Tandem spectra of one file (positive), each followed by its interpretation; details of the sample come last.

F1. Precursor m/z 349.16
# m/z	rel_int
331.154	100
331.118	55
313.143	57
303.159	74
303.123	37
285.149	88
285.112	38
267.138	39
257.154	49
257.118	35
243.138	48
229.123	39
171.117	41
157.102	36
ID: Fragments with one fitting formula: 171.117 C13H15+. No confident formula. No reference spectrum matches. tR 339 s.

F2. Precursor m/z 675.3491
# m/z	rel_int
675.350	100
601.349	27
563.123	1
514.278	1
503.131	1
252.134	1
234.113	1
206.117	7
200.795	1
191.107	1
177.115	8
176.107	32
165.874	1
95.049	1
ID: No confident formula. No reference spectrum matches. tR 340 s.

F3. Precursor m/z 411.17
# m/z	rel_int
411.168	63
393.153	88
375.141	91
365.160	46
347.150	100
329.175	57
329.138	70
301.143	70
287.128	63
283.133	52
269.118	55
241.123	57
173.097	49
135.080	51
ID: Reads as calcium adduct ion (CaC16H34NO6Cl+). This scan alone may not settle the call. (p = 0.72). tR 340 s.

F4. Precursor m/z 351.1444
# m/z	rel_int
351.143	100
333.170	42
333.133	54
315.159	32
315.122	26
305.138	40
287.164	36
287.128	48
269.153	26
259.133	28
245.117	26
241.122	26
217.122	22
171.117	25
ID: Fragments with one fitting formula: 171.117 C13H15+. No confident formula. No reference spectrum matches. tR 343 s.

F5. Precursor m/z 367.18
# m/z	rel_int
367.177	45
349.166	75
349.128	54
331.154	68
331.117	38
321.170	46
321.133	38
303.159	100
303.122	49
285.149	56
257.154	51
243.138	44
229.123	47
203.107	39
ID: Reads as calcium adduct ion (CaC18H31O5+). (p = 0.52). tR 347 s.

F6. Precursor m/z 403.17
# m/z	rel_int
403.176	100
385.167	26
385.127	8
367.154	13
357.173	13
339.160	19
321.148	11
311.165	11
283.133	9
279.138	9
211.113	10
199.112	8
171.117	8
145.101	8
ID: Fragments with one fitting formula: 171.117 C13H15+. No confident formula. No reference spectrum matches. tR 348 s.

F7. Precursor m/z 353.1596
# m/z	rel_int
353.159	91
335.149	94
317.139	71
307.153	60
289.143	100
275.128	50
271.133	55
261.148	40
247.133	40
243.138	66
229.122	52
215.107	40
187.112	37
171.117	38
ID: Fragments with one fitting formula: 171.117 C13H15+. No confident formula. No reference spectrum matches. tR 349 s.

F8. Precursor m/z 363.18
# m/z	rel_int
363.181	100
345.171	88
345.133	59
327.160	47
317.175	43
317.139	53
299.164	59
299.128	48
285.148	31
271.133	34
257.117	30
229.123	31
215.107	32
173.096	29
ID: No confident formula. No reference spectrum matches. tR 351 s.

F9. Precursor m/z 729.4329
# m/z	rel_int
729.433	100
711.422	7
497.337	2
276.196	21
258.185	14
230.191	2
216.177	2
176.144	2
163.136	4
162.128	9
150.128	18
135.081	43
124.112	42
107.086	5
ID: Fragments with one fitting formula: 162.128 C11H16N+, 150.128 C10H16N+, 124.112 C8H14N+, 107.086 C8H11+. No confident formula. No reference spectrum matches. tR 353 s.

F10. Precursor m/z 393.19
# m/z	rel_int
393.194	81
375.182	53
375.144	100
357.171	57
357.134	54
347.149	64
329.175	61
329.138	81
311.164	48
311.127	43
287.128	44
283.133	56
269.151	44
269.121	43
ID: No confident formula. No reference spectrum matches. tR 354 s.

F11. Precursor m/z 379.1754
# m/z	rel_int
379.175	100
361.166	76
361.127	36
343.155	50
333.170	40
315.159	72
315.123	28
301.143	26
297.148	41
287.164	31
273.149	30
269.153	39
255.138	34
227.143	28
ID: No confident formula. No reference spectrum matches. tR 355 s.

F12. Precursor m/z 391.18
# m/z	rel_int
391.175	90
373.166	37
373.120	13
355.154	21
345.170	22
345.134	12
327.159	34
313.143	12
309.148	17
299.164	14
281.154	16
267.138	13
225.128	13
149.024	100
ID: Reads as calcium adduct ion (CaC17H34NO4Cl+). (p = 0.56). tR 357 s.

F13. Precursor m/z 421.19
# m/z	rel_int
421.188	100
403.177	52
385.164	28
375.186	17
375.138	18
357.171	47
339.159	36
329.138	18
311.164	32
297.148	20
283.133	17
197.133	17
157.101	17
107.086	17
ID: Fragments with one fitting formula: 107.086 C8H11+. No confident formula. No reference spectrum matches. tR 359 s.

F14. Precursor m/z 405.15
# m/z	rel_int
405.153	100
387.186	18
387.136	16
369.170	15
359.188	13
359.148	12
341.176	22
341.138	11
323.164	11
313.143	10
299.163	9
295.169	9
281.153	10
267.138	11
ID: Reads as calcium adduct ion (CaC16H31NO6S+). (p = 0.68). tR 359 s.

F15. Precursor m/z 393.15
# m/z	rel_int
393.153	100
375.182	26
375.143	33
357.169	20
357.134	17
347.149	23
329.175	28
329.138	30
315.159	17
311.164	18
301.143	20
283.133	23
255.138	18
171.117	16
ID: Reads as calcium adduct ion (CaC15H31NO6S+). (p = 0.52). tR 362 s.

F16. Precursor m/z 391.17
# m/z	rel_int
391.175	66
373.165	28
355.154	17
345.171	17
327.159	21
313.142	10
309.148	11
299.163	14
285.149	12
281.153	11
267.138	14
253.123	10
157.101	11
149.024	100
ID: Reads as calcium adduct ion (CaC16H33NO5S+). (p = 0.53). tR 363 s.

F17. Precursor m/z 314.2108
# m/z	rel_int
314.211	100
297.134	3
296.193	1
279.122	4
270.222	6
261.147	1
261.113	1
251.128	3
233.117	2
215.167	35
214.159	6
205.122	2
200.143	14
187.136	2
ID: No confident formula. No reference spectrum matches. tR 365 s.

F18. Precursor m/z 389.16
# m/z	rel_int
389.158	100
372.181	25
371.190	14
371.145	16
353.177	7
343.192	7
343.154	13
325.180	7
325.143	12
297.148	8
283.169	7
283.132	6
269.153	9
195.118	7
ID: No confident formula. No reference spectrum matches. tR 372 s.

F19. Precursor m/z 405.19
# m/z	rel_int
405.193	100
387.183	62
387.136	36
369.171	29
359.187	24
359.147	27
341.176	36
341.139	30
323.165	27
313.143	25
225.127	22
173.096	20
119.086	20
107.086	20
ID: Fragments with one fitting formula: 119.086 C9H11+, 107.086 C8H11+. No confident formula. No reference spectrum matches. tR 373 s.

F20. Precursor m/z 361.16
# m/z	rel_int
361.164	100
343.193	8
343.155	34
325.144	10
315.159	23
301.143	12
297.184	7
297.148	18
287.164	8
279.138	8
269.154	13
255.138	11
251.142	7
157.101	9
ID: No confident formula. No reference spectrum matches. tR 376 s.

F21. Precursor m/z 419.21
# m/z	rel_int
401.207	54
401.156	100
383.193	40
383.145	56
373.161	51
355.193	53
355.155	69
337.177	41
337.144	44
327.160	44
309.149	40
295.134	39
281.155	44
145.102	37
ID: No confident formula. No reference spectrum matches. tR 377 s.

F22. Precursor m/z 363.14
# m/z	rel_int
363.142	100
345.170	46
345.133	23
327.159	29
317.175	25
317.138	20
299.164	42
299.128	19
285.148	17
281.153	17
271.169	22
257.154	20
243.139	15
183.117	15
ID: No confident formula. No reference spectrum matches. tR 380 s.

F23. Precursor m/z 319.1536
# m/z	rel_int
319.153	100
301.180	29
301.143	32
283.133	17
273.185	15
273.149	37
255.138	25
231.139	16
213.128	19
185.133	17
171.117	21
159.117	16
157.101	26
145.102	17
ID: Fragments with one fitting formula: 171.117 C13H15+, 159.117 C12H15+. No confident formula. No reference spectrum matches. tR 384 s.

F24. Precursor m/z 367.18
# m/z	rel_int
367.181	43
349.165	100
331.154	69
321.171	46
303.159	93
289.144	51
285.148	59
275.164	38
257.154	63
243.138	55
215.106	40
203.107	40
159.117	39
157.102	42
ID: Reads as calcium adduct ion (CaC18H31O5+). (p = 0.54). tR 390 s.

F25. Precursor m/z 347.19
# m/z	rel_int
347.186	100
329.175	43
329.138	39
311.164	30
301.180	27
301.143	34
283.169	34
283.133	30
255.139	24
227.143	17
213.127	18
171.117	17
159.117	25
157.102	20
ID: Fragments with one fitting formula: 171.117 C13H15+, 159.117 C12H15+. No confident formula. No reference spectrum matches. tR 390 s.

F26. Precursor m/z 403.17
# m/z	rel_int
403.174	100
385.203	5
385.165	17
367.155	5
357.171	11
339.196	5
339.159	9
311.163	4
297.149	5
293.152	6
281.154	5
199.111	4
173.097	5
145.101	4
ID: Reads as calcium adduct ion (CaC17H33NO5S+). (p = 0.54). tR 391 s.

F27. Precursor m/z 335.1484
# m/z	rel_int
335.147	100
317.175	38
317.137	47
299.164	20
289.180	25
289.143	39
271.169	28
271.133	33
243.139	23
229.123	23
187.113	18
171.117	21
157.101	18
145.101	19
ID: Fragments with one fitting formula: 171.117 C13H15+. No confident formula. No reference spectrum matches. tR 392 s.

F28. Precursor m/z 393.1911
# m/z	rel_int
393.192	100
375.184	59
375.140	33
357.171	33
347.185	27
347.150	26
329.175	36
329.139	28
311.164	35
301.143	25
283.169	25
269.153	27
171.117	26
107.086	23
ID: Fragments with one fitting formula: 171.117 C13H15+, 107.086 C8H11+. No confident formula. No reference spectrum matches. tR 394 s.

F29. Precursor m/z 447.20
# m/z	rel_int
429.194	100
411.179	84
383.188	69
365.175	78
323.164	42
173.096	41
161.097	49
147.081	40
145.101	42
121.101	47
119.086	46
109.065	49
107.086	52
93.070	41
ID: Fragments with one fitting formula: 121.101 C9H13+, 119.086 C9H11+, 109.065 C7H9O+, 107.086 C8H11+, 93.070 C7H9+. No confident formula. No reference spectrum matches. tR 396 s.

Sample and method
Source given for the study: environmental samples
Instrument: Q Exactive
This injection: method: C18 reverse phase, positive ESI, Q Exactive; material: seawater dissolved organic matter; latitude and longitude as deposited: 34.85 N, 121.47 W; extract: PPL solid-phase extraction, methanol elution
Title: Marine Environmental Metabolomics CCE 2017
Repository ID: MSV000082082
